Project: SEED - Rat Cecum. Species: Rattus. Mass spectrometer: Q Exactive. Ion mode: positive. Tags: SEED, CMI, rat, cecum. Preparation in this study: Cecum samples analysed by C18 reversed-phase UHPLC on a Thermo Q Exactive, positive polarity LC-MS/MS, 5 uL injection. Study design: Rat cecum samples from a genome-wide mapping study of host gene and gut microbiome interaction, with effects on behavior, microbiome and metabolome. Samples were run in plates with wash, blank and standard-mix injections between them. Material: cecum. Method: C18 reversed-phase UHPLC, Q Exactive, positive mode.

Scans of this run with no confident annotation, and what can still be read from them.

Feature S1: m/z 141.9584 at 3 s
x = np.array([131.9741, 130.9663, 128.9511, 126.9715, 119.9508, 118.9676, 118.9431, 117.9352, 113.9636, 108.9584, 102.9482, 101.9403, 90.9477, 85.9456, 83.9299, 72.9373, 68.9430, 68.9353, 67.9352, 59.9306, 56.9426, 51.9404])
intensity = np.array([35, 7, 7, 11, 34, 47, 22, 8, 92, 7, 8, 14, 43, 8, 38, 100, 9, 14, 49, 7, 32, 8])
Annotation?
Reads as inorganic or metal-containing ion. Estimated probability 0.80.

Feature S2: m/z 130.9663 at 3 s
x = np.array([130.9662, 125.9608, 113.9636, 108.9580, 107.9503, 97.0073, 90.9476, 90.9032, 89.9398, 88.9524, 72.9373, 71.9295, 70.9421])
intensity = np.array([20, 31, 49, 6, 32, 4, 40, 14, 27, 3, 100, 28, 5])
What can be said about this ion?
Reads as inorganic or metal-containing ion. Estimated probability 0.80.

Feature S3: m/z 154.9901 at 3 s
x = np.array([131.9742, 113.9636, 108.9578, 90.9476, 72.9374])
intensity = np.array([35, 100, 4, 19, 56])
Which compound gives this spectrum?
Reads as inorganic or metal-containing ion. Estimated probability 0.80.

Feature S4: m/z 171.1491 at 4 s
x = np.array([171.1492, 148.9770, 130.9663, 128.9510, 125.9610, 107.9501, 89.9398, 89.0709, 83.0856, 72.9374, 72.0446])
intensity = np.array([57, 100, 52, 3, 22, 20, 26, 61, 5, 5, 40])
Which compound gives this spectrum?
Best ion formula, uncertain: C9H19N2O+. Some main peaks are unassigned, so the spectrum may be mixed.

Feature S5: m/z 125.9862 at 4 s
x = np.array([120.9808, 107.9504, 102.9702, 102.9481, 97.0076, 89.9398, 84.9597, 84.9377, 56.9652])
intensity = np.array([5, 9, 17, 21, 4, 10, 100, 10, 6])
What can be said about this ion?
Reads as inorganic or metal-containing ion. Estimated probability 0.80.

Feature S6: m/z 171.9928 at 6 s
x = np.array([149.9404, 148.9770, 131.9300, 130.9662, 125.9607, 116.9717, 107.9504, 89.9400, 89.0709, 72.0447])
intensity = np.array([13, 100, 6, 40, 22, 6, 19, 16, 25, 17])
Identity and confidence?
Reads as inorganic or metal-containing ion. Estimated probability 0.80.

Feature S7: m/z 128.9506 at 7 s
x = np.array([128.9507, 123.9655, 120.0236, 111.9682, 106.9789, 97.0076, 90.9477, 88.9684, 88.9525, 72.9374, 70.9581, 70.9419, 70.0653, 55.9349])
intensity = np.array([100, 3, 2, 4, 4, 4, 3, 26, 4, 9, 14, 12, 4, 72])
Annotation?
Reads as inorganic or metal-containing ion. Estimated probability 0.80.

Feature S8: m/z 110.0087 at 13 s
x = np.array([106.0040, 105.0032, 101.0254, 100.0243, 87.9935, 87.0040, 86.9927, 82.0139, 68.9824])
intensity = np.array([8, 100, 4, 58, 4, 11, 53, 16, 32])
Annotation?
Likely magnesium adduct ion: MgC3H4NO2+. Estimated probability 0.96.

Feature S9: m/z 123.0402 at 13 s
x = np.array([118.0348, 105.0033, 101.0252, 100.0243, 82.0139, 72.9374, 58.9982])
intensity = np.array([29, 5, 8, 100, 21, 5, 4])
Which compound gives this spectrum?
Likely magnesium adduct ion: MgC4H7N2O+. Estimated probability 0.89.

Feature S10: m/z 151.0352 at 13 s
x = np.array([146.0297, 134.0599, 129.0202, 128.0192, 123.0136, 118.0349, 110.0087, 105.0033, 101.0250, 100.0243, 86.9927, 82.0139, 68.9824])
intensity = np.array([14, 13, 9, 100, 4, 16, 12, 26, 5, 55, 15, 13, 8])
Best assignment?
Likely magnesium adduct ion: MgC5H7N2O2+. Estimated probability 0.79.

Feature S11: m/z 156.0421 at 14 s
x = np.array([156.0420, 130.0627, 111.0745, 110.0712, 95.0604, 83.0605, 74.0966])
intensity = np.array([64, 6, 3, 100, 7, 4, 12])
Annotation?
Reads as inorganic or metal-containing ion. This scan alone may not settle the call. Estimated probability 0.78.

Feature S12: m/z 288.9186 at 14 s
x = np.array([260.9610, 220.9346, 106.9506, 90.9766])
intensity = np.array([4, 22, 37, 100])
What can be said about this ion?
Reads as inorganic or metal-containing ion. Estimated probability 0.80.

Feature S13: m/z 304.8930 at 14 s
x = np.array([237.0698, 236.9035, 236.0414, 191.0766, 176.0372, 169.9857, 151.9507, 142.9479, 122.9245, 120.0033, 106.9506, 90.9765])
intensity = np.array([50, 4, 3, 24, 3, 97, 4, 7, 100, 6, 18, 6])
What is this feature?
Reads as inorganic or metal-containing ion. Estimated probability 0.80.

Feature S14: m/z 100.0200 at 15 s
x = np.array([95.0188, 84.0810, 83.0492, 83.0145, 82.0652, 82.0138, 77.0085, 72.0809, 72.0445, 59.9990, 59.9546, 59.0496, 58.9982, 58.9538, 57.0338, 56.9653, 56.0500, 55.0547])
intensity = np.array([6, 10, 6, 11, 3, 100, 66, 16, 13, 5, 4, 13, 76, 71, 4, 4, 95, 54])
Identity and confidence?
Formula: undetermined. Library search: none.

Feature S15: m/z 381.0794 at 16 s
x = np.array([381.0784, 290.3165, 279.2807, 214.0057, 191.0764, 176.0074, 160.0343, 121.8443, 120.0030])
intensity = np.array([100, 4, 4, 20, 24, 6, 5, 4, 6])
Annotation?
Reads as inorganic or metal-containing ion. This scan alone may not settle the call. Estimated probability 0.78.
